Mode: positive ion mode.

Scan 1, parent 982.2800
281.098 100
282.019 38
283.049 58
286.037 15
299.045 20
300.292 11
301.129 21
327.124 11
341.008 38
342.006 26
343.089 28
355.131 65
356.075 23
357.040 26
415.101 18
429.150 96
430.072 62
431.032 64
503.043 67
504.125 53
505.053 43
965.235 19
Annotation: Tentative composition C43H52NO25+. This scan alone may not settle the call. Estimated probability 0.78. Elutes at 24.6 min.
Fragment ions: 301.129: C14H21O7+; 327.124: C19H19O5+; 342.006: C9H10O14+•; 343.089: C11H19O12+; 356.075: C15H16O10+•; 415.101: C21H19O9+; 429.150: C30H21O3+; 431.032: C12H15O17+; 504.125: C34H18NO4+; 505.053: C11H21O22+

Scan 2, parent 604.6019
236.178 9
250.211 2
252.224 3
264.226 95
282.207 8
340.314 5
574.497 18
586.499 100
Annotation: The ion is C40H78NO2+. This scan alone may not settle the call. Much of the strong signal is not assigned to this ion. Elutes at 24.4 min.

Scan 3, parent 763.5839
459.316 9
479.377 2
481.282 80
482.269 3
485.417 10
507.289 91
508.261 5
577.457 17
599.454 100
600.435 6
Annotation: The ion is C47H80NaO6+. Another ion of the same compound would help confirm this. Much of the strong signal is not assigned to this ion. Elutes at 25.0 min.

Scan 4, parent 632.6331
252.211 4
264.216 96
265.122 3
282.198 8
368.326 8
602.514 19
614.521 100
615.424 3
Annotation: The ion is C42H82NO2+. This scan alone may not settle the call. Much of the strong signal is not assigned to this ion. Elutes at 25.2 min.

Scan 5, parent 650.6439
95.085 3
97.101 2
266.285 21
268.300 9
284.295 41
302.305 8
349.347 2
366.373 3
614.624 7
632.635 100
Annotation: Tentatively the lipid Cer 42:1;O2 (C42H83NO3, [M+H]+). Estimated probability 0.67. Elutes at 24.7 min.
Fragment ions: 266.285: C18H36N+; 268.300: C18H38N+; 284.295: C18H38NO+; 302.305: C18H40NO2+; 614.624: C42H80NO+; 632.635: C42H82NO2+

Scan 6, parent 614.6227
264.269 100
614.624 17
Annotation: Tentatively the lipid Cer 42:1;O2 (C42H83NO3, [M+H-2H2O]+). Estimated probability 0.59. Elutes at 25.3 min.
Fragment ions: 264.269: C18H34N+; 614.624: C42H80NO+ precursor

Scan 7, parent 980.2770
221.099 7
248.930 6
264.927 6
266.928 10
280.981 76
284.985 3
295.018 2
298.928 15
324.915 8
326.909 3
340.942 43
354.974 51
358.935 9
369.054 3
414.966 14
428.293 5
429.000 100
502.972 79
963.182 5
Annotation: Reads as siloxane background ion. This scan alone may not settle the call. Estimated probability 0.93. Elutes at 24.5 min.

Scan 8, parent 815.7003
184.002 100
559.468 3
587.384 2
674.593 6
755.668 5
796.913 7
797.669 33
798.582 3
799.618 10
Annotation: Tentative composition C47H96N2O6P+. This scan alone may not settle the call. Elutes at 24.9 min.

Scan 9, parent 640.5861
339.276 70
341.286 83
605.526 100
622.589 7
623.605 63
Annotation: Tentative composition C39H78NO5+. Much of the strong signal is not assigned to this ion. Elutes at 24.2 min.

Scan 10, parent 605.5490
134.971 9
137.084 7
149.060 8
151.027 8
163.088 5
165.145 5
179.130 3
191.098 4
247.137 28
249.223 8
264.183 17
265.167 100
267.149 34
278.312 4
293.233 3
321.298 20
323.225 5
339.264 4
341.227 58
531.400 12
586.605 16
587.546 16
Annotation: The ion is C39H73O4+. This scan alone may not settle the call. Much of the strong signal is not assigned to this ion. Elutes at 24.2 min.

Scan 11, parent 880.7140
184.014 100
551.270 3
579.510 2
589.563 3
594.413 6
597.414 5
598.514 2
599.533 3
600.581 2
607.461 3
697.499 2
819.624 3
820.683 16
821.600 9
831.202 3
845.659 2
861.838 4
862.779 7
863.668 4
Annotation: Tentatively the lipid PC 44:2 (C52H100NO8P, [M+H-H2O]+). Estimated probability 0.59. Elutes at 24.8 min.

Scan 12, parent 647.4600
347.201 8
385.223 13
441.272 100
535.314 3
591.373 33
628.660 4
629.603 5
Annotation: Tentative composition C42H64O3P+. This scan alone may not settle the call. Much of the strong signal is not assigned to this ion. Elutes at 24.6 min.

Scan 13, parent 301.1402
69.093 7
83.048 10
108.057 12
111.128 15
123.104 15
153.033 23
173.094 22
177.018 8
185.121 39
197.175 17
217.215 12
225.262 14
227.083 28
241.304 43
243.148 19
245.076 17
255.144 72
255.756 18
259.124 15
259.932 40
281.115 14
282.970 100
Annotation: The ion is C16H22NaO4+. Another ion of the same compound would help confirm this. Much of the strong signal is not assigned to this ion. Elutes at 24.8 min.

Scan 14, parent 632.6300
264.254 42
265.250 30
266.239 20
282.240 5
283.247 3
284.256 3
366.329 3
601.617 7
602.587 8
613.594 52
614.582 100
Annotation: The ion is C42H82NO2+. This scan alone may not settle the call. Much of the strong signal is not assigned to this ion. Elutes at 24.4 min.

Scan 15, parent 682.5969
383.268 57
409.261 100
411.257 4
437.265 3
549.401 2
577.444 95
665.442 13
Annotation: The ion is C41H80NO6+. This scan alone may not settle the call. Much of the strong signal is not assigned to this ion. Elutes at 24.7 min.

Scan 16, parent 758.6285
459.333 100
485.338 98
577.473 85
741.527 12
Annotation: The ion is C47H84NO6+. This scan alone may not settle the call. Estimated probability 0.97. Elutes at 25.0 min.
Fragment ions: 459.333: C28H45NO4+•; 577.473: C35H63NO5+•

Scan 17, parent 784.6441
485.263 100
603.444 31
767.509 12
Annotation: The ion is C49H86NO6+. This scan alone may not settle the call. Much of the strong signal is not assigned to this ion. Elutes at 25.1 min.

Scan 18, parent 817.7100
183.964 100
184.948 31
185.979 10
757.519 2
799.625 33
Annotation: Tentative composition C47H98N2O6P+. This scan alone may not settle the call. Much of the strong signal is not assigned to this ion. Elutes at 24.4 min.

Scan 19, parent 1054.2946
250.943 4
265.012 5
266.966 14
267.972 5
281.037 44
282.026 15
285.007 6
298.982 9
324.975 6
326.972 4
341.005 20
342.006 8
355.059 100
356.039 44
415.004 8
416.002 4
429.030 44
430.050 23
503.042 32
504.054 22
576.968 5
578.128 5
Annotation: Reads as siloxane background ion. This scan alone may not settle the call. Estimated probability 0.93. Elutes at 24.9 min.

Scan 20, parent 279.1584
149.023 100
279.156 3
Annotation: C16H23O4+; most likely C16H22O4 as [M+H]+. No structure assigned. Estimated probability 0.78. Elutes at 25.1 min.
Candidates for C16H22O4 [M+H]+, with the chance of each: Dibutyl phthalate, CCCCOC(=O)c1ccccc1C(=O)OCCCC 0.27; Diisobutyl phthalate, CC(C)COC(=O)c1ccccc1C(=O)OCC(C)C 0.07; Octyl hydrogen phthalate, CCCCCCCCOC(=O)c1ccccc1C(=O)O 0.06; something else 0.60
Fragment ions: 149.023: C8H5O3+; 279.156: C16H23O4+ precursor

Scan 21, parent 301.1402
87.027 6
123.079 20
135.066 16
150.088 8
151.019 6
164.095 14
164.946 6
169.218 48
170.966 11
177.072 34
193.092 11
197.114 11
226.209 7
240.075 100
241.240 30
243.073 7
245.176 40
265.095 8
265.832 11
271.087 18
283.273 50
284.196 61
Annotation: The ion is C16H22NaO4+. Another ion of the same compound would help confirm this. Elutes at 25.2 min.

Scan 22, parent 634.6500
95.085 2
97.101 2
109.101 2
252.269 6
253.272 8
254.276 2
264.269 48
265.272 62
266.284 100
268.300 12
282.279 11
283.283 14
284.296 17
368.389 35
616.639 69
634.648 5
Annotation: The ion is C42H84NO2+. Estimated probability 1.00. Elutes at 25.2 min.
Candidates for C42H83NO2 [M+H]+, with the chance of each: N-[(E,2S,3R)-3-hydroxyoctadec-4-en-2-yl]tetracosanamide, CCCCCCCCCCCCCC=CC(O)C(C)NC(=O)CCCCCCCCCCCCCCCCCCCCCCC 0.30; something else 0.70
Fragment ions: 252.269: C17H34N+; 264.269: C18H34N+; 266.284: C18H36N+; 268.300: C18H38N+; 282.279: C18H36NO+; 284.296: C18H38NO+; 368.389: C24H50NO+; 616.639: C42H82NO+; 634.648: C42H84NO2+ precursor

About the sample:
Source: Homo sapiens
Mass spectrometer: LTQ Velos ETD
Method: LC-MS/MS lipidomics, positive mode
Material: blood plasma
Clinical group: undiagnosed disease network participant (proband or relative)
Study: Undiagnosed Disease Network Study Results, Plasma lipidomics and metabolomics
